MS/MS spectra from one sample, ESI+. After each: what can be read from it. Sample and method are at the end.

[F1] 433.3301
388.701;2
293.175;3
167.032;4
149.023;86 = C8H5O3+
141.163;3
127.148;3
127.112;4 = C8H15O+
99.117;3
89.060;3
85.102;75 = C6H13+
71.086;100 = C5H11+
57.071;69 = C4H9+
Call: Ion C27H45O4+, likely [M+H]+ of C27H44O4; structure open. Class: Benzene and substituted derivatives. RT = 44.4 min.
Ranked candidates for C27H44O4 [M+H]+: CC(C)CCCCCCCOC(=O)c1ccccc1C(=O)OCCCCCCC(C)C, p=14%; 2-O-decyl 1-O-nonyl benzene-1,2-dicarboxylate, CCCCCCCCCCOC(=O)c1ccccc1C(=O)OCCCCCCCCC, p=9%; something else, p=77%

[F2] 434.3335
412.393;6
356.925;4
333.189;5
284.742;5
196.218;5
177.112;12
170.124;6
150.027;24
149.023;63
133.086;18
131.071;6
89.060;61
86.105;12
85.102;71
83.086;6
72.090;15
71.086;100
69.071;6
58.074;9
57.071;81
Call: [M+H]+ of C27H44O4; a weak lead is 2-O-(8-methylnonyl) 1-O-nonyl benzene-1,2-dicarboxylate, CCCCCCCCCOC(=O)c1ccccc1C(=O)OCCCCCCCC(C)C or something close to it. Class: Benzene and substituted derivatives. The selected precursor is its M+1 isotope peak. RT = 44.4 min

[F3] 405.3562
405.355;23 = precursor
195.123;10 = C8H19O5+
170.183;4
149.023;75
133.086;8
99.117;5 = C7H15+
99.081;6 = C6H11O+
92.013;5
89.060;41
85.102;41 = C6H13+
83.086;3
71.086;51 = C5H11+
57.071;100 = C4H9+
Call: [M+H]+ of C23H48O5; a weak lead is 2-[2-[2-(2-pentadecoxyethoxy)ethoxy]ethoxy]ethanol, CCCCCCCCCCCCCCCOCCOCCOCCOCCO or something close to it. Class: Organooxygen compounds. RT = 44.4 min.
Ranked candidates for C23H48O5 [M+H]+: 2-[2-[2-(2-pentadecoxyethoxy)ethoxy]ethoxy]ethanol, CCCCCCCCCCCCCCCOCCOCCOCCOCCO, p=62%; something else, p=38%

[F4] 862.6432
862.643;85 = precursor
845.608;17
680.690;7
477.783;5
470.680;4
343.322;6 = C21H43O3+
329.853;5
177.112;14 = C8H17O4+
170.124;6
133.086;34 = C6H13O3+
117.091;9 = C6H13O2+
107.071;10 = C4H11O3+
89.060;100 = C4H9O2+
87.045;13 = C4H7O2+
85.102;19 = C6H13+
83.086;5 = C6H11+
79.895;5
73.065;10 = C4H9O+
71.086;26 = C5H11+
Call: [M+NH4]+ of C43H88O15; a weak lead is CCCCCCCCCCCCCCCOCCOCCOCCOCCOCCOCCOCCOCCOCCOCCOCCOCCOCCOCCO or something close to it. Class: Organooxygen compounds. RT = 44.4 min.
Ranked candidates for C43H88O15 [M+NH4]+: CCCCCCCCCCCCCCCOCCOCCOCCOCCOCCOCCOCCOCCOCCOCCOCCOCCOCCOCCO, p=54%; something else, p=46%

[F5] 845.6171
845.616;14 = precursor
680.743;8
551.579;6 = C37H75O2+
480.696;7
438.157;5
424.897;6
299.296;8
209.786;5
177.112;15 = C8H17O4+
170.190;7
133.086;43 = C6H13O3+
107.070;8 = C4H11O3+
92.014;5
89.060;100 = C4H9O2+
87.044;21 = C4H7O2+
85.102;16 = C6H13+
83.967;4
73.066;13 = C4H9O+
71.086;28 = C5H11+
Call: [M+H]+ of C43H88O15; a weak lead is CCCCCCCCCCCCCCCOCCOCCOCCOCCOCCOCCOCCOCCOCCOCCOCCOCCOCCOCCO or something close to it. Class: Organooxygen compounds. RT = 44.3 min.
Ranked candidates for C43H88O15 [M+H]+: CCCCCCCCCCCCCCCOCCOCCOCCOCCOCCOCCOCCOCCOCCOCCOCCOCCOCCOCCO, p=53%; something else, p=47%

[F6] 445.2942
445.295;100 = precursor
229.788;7
219.991;10
214.983;10
181.106;7
177.112;16
170.121;8
165.091;19 = C10H13O2+
149.023;48 = C8H5O3+
133.086;35
92.015;9
89.060;98
87.045;13 = C4H7O2+
85.102;28 = C6H13+
83.086;30 = C6H11+
80.055;13
73.081;7
73.029;36 = C3H5O2+
71.086;37 = C5H11+
69.071;14 = C5H9+
57.071;52 = C4H9+
55.055;5 = C4H7+
Call: Best ion formula, uncertain: C27H41O5+. This spectrum alone may not be enough to confirm it. RT = 44.3 min

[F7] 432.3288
318.194;5
177.112;11
170.087;3
139.943;3
133.086;35
117.091;3
107.070;6 = C4H11O3+
102.068;6
97.102;3
90.063;3
89.060;100
87.045;7 = C4H7O2+
85.102;14 = C6H13+
80.055;8
75.983;3
73.065;7 = C4H9O+
73.029;19 = C3H5O2+
71.086;20 = C5H11+
69.071;6 = C5H9+
58.074;3
58.042;3
57.071;28 = C4H9+
53.003;3
Call: Best ion formula, uncertain: C21H47NNaO6+. Another ion of the same compound would help confirm this. RT = 44.3 min

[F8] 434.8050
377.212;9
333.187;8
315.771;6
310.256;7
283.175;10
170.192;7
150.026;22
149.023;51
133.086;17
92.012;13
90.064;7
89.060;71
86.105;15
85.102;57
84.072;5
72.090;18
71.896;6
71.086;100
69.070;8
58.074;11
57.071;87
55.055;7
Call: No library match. No confident formula. Small ions: 133.086 C6H13O3+, 89.060 C4H9O2+, 85.102 C6H13+, 69.070 C5H9+. RT = 44.3 min

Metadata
Mass spectrometer: Q Exactive
Study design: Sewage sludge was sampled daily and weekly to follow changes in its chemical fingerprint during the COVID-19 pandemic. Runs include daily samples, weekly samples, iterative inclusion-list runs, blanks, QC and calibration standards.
Method: iterative inclusion list acquisition
Material: sewage sludge
Data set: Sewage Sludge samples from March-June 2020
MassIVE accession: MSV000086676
